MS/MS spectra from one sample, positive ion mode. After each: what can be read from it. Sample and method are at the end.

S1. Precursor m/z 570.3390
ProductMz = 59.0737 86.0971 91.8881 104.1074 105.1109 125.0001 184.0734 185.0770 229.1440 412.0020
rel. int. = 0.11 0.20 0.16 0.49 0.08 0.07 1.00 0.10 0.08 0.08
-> Small ions: 104.1074 C5H14NO+, 86.0971 C5H12N+. Possible markers: 104.1074 (choline). Observed at 5.0 min.

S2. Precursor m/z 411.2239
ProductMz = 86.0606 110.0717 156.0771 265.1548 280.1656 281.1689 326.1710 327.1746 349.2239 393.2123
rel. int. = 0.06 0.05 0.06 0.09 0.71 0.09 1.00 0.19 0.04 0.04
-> Candidate ion formulas, none certain: C19H31N4O6+ (score 0.54, explains 57%). The first would be C19H30N4O6 as [M+H]+. If C19H31N4O6+: fragments: 349.2239 C18H29N4O3+, 326.1710 C15H24N3O5+, 280.1656 C14H22N3O3+, 265.1548 C14H21N2O3+, 156.0771 C6H10N3O2+, 110.0717 C5H8N3+, 86.0606 C4H8NO+. Observed at 2.2 min.

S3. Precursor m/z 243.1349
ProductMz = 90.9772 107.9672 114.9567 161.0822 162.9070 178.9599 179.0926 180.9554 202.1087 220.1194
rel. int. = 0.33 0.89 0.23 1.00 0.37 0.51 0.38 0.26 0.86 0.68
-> The ion is C12H15N6+. This ion alone may not settle the call. Much of the strong signal is not assigned to this ion. Observed at 7.5 min.

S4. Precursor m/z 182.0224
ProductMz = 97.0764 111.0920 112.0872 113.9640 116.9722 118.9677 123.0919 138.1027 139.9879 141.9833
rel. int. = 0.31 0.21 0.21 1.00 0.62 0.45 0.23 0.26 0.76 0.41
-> Not annotated. Observed at 7.7 min.

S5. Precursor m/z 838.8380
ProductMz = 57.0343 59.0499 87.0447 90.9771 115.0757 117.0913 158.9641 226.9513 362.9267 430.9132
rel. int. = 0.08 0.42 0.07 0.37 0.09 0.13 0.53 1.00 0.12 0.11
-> Small ions: 117.0913 C6H13O2+, 115.0757 C6H11O2+, 87.0447 C4H7O2+. Observed at 8.2 min.

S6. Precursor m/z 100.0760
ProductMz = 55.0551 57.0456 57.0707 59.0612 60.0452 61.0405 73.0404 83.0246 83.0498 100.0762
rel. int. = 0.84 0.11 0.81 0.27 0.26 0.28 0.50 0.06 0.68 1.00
assignment = [C4H7+ loss of CH3NO] - [C4H9+ loss of HNCO] - [C2H6NO+ loss of C3H4] - - - [C5H7O+ loss of NH3] [C5H10NO+ precursor]
-> Ion C5H10NO+, likely [M+H]+ of C5H9NO; structure open. Confidence 0.77. Observed at 3.2 min.
Chance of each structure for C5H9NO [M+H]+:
2-methylbut-2-enamide, CC=C(C)C(N)=O 0.18
something else 0.82

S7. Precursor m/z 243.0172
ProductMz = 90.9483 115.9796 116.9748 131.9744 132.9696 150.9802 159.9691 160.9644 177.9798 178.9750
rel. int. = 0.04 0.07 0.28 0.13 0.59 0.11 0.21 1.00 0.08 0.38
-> Likely inorganic or metal-containing ion. Confidence 0.80. Observed at 8.6 min.

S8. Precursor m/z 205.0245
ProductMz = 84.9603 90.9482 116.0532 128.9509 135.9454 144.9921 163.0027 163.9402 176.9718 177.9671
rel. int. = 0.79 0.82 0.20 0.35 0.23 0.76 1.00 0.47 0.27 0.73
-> Likely inorganic or metal-containing ion. Confidence 0.80. Observed at 9.9 min.

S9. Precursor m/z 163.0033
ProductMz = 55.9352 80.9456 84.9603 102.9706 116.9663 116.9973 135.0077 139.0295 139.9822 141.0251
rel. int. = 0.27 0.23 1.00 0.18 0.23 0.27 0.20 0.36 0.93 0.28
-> Likely inorganic or metal-containing ion. Confidence 0.80. Observed at 9.0 min.

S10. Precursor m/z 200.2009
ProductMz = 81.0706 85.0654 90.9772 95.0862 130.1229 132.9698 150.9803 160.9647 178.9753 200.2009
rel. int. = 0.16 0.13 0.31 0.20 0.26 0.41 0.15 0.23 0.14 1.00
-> Tentative composition C12H26NO+. Observed at 6.9 min.

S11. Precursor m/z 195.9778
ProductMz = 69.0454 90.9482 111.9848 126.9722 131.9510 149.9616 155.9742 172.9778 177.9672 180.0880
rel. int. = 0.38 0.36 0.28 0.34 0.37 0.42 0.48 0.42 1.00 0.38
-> Likely inorganic or metal-containing ion. Confidence 0.80. Observed at 9.1 min.

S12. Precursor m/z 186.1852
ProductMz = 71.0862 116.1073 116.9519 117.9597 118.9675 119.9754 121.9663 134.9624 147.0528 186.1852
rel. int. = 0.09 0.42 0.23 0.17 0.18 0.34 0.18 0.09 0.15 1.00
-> Tentative composition C11H24NO+. Observed at 8.2 min.

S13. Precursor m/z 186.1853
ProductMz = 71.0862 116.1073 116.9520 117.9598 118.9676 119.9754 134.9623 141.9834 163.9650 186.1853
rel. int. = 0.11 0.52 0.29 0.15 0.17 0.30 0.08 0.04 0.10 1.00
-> Ion C11H24NO+, likely [M+H]+ of C11H23NO; structure open. Observed at 6.9 min.

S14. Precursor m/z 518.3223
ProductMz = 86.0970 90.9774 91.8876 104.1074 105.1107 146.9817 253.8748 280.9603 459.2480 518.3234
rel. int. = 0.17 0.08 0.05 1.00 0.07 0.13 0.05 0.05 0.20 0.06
assignment = [C5H12N+] - - [C5H14NO+] - [C2H5NaO4P+] - - [C21H41NaO7P+ loss of C3H9N] [C24H50NNaO7P+ precursor]
-> A weak lead: LPC 16:0, C24H50NO7P, [M+Na]+. Confidence 0.70. Observed at 5.3 min.

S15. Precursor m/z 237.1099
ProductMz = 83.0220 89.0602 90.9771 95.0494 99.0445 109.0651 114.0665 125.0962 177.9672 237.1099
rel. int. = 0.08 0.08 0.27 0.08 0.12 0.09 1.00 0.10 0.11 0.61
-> The ion is C11H18NaO4+. This ion alone may not settle the call. Observed at 2.4 min.

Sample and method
Source given for the study: Homo sapiens
MS platform: Q Exactive
Study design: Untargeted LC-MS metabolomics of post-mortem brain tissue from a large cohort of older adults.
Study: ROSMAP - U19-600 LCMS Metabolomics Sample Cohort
